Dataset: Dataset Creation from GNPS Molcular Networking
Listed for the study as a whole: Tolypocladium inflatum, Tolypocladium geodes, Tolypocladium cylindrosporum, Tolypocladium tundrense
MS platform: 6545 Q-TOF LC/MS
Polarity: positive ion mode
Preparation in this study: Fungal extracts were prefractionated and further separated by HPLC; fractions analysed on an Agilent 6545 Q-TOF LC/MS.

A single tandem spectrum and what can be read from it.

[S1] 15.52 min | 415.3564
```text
57.0697 / 76 <C4H9+>
83.0854 / 85 <C6H11+>
95.0859 / 100 <C7H11+>
121.0644 / 40 <C8H9O+>
123.1159 / 34 <C9H15+>
124.0834 / 28
135.1163 / 14 <C10H15+>
147.0794 / 16 <C10H11O+>
161.0423 / 29
161.0991 / 15
161.1343 / 27
163.1123 / 33 <C11H15O+>
181.1234 / 22
199.0552 / 22
201.1646 / 14 <C15H21+>
209.0934 / 29
215.1417 / 21 <C15H19O+>
215.1769 / 28
273.1791 / 28
302.1840 / 34
313.1963 / 22
337.2794 / 30
```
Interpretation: Ion C28H47O2+, likely [M+H]+ of C28H46O2; structure open. (p = 0.81).
Candidates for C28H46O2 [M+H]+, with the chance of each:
  Cholesterol Formate, CC(C)CCCC(C)C1CCC2C3CC=C4CC(OC=O)CCC4(C)C3CCC12C 0.31
  4alpha-formyl-5alpha-cholest-8-en-3beta-ol, CC(C)CCCC(C)C1CCC2C3=C(CCC21C)C1(C)CCC(O)C(C=O)C1CC3 0.11
  CC=C(CCC(C)C1CCC2C3CCC4C(O)C(=O)CC4(C)C3CCC12C)C(C)C 0.05
  not listed 0.53
